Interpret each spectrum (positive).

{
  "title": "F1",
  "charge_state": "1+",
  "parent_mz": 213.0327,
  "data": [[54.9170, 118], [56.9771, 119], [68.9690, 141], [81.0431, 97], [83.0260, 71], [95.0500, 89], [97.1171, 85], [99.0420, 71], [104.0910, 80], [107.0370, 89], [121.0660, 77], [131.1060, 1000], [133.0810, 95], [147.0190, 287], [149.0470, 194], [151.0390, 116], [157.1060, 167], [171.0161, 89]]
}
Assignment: Composition C8H9N2O3S+; not identified further. This scan alone may not settle the call. RT = 9.8 min

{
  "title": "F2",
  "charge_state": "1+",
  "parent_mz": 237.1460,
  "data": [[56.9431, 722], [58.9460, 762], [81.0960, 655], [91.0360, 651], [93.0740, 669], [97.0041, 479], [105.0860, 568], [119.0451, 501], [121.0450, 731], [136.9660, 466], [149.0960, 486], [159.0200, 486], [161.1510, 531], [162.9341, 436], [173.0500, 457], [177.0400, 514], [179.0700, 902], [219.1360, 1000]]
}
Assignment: Not annotated. RT = 9.4 min

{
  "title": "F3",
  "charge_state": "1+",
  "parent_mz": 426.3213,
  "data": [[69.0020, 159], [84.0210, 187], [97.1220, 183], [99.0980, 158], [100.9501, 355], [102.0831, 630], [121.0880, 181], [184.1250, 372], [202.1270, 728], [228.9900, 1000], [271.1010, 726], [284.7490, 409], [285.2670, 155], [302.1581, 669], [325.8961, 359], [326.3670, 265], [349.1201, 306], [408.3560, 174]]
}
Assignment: Tentative composition C24H44NO5+. This scan alone may not settle the call. Much of the strong signal is not assigned to this ion. RT = 9.7 min

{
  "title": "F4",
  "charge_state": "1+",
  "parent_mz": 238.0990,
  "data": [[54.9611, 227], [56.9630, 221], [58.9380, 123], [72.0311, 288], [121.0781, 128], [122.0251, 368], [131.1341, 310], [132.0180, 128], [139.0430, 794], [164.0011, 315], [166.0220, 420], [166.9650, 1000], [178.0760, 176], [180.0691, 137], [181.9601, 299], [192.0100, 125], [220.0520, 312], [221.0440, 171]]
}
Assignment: No confident match or formula. RT = 9.7 min

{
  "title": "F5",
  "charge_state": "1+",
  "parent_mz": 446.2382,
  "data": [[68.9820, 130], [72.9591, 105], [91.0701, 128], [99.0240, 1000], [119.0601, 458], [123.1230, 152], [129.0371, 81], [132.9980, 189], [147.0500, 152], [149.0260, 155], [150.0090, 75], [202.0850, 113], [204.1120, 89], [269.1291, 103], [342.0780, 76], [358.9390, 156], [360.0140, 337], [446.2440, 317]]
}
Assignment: Tentative composition C21H36NO9+. This scan alone may not settle the call. Much of the strong signal is not assigned to this ion. RT = 9.7 min

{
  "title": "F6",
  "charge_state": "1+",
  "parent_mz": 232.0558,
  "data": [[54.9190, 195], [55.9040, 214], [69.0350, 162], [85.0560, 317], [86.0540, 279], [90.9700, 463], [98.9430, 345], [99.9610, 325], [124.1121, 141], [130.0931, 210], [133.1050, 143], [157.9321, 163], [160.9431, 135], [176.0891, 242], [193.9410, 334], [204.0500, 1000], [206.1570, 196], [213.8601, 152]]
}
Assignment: Not annotated. RT = 9.4 min

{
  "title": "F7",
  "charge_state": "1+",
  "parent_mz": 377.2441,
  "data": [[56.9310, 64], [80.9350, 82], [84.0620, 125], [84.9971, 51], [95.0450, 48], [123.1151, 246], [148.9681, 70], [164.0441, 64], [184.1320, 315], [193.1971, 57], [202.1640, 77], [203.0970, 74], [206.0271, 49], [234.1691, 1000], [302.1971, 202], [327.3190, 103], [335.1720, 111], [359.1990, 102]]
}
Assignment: Ranked ion formulas (unconfirmed): C21H33N2O4+ (33% of fragment height). RT = 9.6 min

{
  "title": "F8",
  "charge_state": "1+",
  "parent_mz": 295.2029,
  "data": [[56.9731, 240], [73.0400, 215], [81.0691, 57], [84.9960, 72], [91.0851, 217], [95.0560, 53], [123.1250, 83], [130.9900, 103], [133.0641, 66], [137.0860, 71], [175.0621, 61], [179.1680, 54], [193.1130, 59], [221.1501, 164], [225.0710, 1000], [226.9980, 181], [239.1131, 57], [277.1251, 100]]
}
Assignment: Unknown. RT = 9.7 min

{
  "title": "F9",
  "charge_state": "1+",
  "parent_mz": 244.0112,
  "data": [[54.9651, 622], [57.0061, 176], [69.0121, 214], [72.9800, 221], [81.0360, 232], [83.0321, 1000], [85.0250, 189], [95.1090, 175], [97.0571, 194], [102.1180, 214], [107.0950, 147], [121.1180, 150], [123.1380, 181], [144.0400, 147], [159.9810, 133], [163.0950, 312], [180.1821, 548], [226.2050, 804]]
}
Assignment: Unassigned. RT = 9.8 min

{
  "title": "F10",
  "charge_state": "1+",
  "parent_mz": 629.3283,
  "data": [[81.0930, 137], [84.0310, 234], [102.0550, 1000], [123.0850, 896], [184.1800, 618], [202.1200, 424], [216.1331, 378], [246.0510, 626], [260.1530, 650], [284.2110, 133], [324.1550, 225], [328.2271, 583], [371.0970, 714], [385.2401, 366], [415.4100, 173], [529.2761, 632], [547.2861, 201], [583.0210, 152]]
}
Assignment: Not annotated. RT = 9.6 min

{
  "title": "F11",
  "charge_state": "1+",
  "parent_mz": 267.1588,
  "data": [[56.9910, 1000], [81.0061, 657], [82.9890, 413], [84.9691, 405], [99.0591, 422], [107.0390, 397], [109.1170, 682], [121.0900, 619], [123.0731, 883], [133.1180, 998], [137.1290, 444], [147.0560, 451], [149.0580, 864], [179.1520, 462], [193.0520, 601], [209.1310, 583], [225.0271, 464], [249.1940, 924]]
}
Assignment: No confident match or formula. RT = 9.7 min

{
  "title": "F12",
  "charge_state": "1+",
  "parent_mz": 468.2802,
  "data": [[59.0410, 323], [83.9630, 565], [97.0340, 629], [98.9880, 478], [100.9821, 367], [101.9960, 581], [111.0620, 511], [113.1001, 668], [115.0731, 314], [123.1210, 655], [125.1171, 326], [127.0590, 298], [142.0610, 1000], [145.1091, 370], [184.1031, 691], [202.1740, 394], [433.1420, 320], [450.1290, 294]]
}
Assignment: No confident match or formula. RT = 9.7 min

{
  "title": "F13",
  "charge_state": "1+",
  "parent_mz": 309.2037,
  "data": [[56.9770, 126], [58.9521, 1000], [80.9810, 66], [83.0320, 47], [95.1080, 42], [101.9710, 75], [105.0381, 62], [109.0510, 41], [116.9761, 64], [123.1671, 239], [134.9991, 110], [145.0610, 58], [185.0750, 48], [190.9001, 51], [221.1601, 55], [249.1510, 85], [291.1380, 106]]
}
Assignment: Tentative composition C16H30NaO4+. This ion alone may not settle the call. Much of the strong signal is not assigned to this ion. RT = 9.4 min

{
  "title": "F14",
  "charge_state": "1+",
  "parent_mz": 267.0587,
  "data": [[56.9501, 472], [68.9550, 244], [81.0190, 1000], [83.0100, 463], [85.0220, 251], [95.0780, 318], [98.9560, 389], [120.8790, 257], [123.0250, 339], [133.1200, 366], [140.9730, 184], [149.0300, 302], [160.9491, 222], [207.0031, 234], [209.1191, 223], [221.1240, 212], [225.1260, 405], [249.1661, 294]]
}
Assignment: Unknown. RT = 9.4 min

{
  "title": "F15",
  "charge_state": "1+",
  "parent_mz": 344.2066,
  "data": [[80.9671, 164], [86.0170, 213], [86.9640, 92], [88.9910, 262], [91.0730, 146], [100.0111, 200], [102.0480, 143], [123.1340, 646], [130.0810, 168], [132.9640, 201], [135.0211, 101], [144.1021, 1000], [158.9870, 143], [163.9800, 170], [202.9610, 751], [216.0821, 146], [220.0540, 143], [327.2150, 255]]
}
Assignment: Tentative composition C17H30NO6+. Much of the strong signal is not assigned to this ion. RT = 9.6 min

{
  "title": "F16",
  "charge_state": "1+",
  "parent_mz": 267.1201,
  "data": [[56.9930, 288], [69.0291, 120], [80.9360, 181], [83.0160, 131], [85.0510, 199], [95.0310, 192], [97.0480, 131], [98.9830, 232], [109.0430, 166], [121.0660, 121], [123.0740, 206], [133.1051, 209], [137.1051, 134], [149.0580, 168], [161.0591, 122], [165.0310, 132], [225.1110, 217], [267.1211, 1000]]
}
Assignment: Tentative composition C12H20NaO5+. The call may need more than this one scan. RT = 9.6 min

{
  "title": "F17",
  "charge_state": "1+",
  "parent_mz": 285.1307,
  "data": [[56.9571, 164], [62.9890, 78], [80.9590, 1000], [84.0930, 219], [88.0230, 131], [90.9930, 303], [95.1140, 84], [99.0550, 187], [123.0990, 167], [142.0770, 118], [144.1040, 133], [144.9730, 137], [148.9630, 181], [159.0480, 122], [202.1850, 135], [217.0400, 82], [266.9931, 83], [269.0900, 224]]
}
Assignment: No confident match or formula. RT = 9.3 min

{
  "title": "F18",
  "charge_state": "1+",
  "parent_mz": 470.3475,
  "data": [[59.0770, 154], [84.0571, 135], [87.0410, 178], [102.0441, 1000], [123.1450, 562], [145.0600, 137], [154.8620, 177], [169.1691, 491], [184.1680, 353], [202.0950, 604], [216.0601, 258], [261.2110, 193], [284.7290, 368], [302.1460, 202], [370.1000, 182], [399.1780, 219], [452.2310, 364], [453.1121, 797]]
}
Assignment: Not annotated. RT = 9.7 min

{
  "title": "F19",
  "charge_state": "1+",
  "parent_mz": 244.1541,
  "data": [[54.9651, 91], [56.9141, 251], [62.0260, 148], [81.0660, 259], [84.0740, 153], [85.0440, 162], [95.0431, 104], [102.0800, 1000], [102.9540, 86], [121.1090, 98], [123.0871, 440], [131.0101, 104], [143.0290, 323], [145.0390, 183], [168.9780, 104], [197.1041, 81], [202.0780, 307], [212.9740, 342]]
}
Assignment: Tentative composition C12H22NO4+. This scan alone may not settle the call. Much of the strong signal is not assigned to this ion. RT = 9.7 min

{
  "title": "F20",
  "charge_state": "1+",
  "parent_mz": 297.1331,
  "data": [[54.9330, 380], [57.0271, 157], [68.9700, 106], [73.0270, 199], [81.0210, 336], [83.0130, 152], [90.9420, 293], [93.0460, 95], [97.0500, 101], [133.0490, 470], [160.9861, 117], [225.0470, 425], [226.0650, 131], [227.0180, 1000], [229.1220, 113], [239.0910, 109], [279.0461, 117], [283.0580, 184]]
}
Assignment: No confident match or formula. RT = 9.3 min

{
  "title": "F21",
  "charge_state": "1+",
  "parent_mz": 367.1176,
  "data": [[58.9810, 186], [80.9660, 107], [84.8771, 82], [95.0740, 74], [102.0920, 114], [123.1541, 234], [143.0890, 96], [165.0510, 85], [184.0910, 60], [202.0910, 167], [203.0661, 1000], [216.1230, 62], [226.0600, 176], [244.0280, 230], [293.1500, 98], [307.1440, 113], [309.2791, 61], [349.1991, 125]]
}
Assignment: Tentative composition C21H19O6+. Much of the strong signal is not assigned to this ion. RT = 9.8 min

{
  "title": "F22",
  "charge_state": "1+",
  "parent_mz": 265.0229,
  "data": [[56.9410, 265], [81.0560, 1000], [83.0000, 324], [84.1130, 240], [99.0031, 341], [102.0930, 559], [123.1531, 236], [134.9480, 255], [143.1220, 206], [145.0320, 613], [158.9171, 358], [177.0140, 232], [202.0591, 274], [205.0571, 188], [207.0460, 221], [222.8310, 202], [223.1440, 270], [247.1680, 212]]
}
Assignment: No confident match or formula. RT = 9.4 min

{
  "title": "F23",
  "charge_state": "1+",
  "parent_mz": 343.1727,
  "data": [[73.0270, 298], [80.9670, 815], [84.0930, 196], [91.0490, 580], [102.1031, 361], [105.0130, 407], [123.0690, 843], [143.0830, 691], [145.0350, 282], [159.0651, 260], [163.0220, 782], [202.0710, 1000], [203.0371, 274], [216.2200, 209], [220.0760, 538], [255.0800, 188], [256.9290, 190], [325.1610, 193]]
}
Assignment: Neutral losses: H2O to 325.1610. RT = 9.4 min

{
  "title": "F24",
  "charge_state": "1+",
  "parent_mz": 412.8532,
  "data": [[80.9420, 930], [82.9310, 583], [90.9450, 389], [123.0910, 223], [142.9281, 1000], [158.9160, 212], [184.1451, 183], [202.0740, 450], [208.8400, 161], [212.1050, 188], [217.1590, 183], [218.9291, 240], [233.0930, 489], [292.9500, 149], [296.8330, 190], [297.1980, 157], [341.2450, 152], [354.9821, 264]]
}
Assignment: Likely inorganic or metal-containing ion. This scan alone may not settle the call. (p = 0.78). RT = 9.3 min

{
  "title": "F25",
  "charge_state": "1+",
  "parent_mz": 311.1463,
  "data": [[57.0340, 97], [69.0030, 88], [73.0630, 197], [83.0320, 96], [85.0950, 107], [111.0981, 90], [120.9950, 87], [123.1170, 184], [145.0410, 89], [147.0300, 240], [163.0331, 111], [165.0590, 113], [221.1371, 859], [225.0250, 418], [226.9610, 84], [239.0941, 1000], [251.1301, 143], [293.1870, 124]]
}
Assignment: Tentative composition C14H24NaO6+. RT = 9.8 min

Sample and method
Species: Homo sapiens
Mass spectrometer: Orbitrap Eclipse
Material: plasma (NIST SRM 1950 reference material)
Method: MS/MS in quadrupole linear ion trap
Study: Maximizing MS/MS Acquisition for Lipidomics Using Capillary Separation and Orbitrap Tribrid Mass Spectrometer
Keywords: lipidomics, nanoLC, tribrid instrument
Repository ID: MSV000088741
